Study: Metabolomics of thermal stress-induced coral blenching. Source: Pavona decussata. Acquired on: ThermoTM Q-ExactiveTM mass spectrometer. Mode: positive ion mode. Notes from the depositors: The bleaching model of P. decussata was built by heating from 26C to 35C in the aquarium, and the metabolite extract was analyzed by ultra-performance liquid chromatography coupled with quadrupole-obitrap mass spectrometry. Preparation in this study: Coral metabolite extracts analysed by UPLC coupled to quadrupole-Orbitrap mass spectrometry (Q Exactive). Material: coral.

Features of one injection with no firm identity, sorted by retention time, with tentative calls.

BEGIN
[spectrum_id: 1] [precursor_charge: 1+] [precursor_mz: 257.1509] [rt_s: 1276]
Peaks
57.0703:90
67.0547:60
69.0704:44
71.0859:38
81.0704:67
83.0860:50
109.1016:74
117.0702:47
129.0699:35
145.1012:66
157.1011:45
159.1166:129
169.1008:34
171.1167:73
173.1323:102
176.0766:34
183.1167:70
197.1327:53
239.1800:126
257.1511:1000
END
Ion formula probably C15H22NaO2+. This ion alone may not settle the call. Estimated probability 0.76.
Fragment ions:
  m/z 57.0703 C4H9+
  m/z 67.0547 C5H7+ (loss of C10H15NaO2)
  m/z 69.0704 C5H9+ (loss of C10H13NaO2)
  m/z 71.0859 C5H11+ (loss of C10H11NaO2)
  m/z 81.0704 C6H9+ (loss of C9H13NaO2)
  m/z 83.0860 C6H11+ (loss of C9H11NaO2)
  m/z 109.1016 C8H13+ (loss of C7H9NaO2)
  m/z 117.0702 C9H9+ (loss of C6H13NaO2)
  m/z 129.0699 C10H9+ (loss of C5H13NaO2)
  m/z 145.1012 C11H13+ (loss of C4H9NaO2)
  m/z 157.1011 C12H13+ (loss of C3H9NaO2)
  m/z 159.1166 C12H15+ (loss of C3H7NaO2)
  m/z 169.1008 C13H13+ (loss of C2H9NaO2)
  m/z 171.1167 C13H15+ (loss of C2H7NaO2)
  m/z 173.1323 C13H17+ (loss of C2H5NaO2)
  m/z 183.1167 C14H15+ (loss of CH7NaO2)
  m/z 197.1327 C15H17+ (loss of H5NaO2)
  m/z 257.1511 precursor

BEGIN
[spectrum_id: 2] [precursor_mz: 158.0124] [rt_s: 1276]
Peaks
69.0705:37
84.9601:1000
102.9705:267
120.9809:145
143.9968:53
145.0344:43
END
Probably not a sample metabolite as such: calcium adduct ion, CaC4H8NO3+. Estimated probability 0.67.

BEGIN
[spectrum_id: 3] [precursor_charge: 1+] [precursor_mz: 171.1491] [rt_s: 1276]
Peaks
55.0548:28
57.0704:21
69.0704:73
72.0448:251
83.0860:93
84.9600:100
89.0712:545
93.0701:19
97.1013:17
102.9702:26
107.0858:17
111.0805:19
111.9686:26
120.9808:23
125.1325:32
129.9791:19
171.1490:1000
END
Tentatively 3-Cyclohexyl-1,1-dimethylurea, CN(C)C(=O)NC1CCCCC1 (C9H18N2O, [M+H]+). Estimated probability 0.62.
Candidates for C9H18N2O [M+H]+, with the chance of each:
  3-Cyclohexyl-1,1-dimethylurea, CN(C)C(=O)NC1CCCCC1, p=0.62
  none of these, p=0.38
Fragment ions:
  m/z 55.0548 C4H7+ (loss of C5H12N2O)
  m/z 69.0704 C5H9+ (loss of C4H10N2O)
  m/z 72.0448 C3H6NO+ (loss of C6H13N)
  m/z 83.0860 C6H11+ (loss of C3H8N2O)
  m/z 89.0712 C3H9N2O+ (loss of C6H10)
  m/z 171.1490 precursor

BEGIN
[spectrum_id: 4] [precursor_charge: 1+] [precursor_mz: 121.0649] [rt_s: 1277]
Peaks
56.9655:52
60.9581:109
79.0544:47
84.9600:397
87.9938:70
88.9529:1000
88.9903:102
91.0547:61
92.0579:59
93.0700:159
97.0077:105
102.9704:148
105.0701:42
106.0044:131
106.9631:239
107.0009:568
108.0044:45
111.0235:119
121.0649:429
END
Ion formula probably C8H9O+. May be an in-source fragment. Much of the strong signal is not assigned to this ion.

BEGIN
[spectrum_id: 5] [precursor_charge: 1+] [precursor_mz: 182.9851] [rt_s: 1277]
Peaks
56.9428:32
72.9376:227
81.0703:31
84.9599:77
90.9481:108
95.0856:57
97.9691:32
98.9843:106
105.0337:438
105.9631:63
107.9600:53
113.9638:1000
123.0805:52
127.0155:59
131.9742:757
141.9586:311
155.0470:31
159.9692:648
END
Likely inorganic or metal-containing ion. Estimated probability 0.80.

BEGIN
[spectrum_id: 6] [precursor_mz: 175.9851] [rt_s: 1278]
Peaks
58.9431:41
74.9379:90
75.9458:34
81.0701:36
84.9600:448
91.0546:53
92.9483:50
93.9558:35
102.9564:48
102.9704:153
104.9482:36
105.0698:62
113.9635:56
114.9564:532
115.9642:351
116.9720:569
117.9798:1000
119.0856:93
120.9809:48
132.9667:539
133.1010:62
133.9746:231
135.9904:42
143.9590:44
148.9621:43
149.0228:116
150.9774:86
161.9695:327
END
Likely inorganic or metal-containing ion. Estimated probability 0.80.

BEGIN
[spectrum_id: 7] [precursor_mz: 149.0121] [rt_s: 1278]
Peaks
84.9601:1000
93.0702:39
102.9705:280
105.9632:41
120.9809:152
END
Probably not a sample metabolite as such: calcium adduct ion, CaC3H9O4+. Estimated probability 0.72.

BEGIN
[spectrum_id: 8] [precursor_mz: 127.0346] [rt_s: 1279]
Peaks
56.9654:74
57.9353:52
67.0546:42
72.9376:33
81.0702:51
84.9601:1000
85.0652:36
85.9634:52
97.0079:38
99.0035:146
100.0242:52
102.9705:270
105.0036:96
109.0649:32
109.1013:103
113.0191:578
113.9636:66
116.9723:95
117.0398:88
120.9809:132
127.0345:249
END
Neutral losses: C2H4 to 99.0035. Formula: undetermined. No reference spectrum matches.

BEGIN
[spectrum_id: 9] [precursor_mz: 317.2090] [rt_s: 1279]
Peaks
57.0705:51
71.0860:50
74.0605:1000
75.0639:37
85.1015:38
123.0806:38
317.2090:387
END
Ion formula C18H30NaO3+; adduct and structure open. This ion alone may not settle the call.

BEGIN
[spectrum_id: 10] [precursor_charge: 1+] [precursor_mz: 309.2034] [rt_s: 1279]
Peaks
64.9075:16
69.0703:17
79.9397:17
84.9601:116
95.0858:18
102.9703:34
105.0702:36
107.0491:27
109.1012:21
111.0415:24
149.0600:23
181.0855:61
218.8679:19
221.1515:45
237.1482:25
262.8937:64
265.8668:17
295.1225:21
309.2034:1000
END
Ion formula C16H30NaO4+; adduct and structure open. A better scan would help confirm this.

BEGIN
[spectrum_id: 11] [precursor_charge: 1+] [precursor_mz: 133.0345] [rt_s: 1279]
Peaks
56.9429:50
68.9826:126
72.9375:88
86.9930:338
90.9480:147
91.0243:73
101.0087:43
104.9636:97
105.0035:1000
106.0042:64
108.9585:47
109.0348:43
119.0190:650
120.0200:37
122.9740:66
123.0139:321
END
Probably not a sample metabolite as such: magnesium adduct ion, MgC3H9O4+. Estimated probability 0.97.

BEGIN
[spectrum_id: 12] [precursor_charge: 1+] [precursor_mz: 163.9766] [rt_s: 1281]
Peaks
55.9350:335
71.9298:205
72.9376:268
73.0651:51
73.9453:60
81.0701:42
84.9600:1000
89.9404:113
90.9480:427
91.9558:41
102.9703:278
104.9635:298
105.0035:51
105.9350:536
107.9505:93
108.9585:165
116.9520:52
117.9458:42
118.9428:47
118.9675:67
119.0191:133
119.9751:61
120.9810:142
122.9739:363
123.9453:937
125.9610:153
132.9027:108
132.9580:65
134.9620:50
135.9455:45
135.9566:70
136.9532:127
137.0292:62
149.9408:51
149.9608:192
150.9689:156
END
Likely inorganic or metal-containing ion. Estimated probability 0.80.

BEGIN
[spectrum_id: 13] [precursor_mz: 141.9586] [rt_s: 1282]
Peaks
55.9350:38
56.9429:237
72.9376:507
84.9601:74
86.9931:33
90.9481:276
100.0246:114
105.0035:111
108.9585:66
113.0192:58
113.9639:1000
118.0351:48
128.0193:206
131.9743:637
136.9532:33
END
Probably not a sample metabolite as such: iron adduct ion, FeC3H4NO2+. Estimated probability 0.93.

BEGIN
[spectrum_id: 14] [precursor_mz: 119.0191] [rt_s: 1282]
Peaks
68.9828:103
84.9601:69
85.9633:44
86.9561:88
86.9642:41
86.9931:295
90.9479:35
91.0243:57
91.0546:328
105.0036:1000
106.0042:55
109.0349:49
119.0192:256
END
Probably not a sample metabolite as such: magnesium adduct ion, MgC2H7O4+. Estimated probability 0.97.

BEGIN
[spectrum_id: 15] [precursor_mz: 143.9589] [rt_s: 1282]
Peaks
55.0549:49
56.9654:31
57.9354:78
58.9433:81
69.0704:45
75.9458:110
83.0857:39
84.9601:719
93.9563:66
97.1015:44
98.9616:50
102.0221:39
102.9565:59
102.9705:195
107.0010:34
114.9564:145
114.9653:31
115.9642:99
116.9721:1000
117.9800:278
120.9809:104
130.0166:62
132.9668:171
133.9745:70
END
Likely inorganic or metal-containing ion. Estimated probability 0.80.

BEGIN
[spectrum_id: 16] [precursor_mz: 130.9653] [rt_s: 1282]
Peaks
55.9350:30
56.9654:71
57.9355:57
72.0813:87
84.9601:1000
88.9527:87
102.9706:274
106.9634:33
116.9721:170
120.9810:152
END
Likely inorganic or metal-containing ion. Estimated probability 0.80.
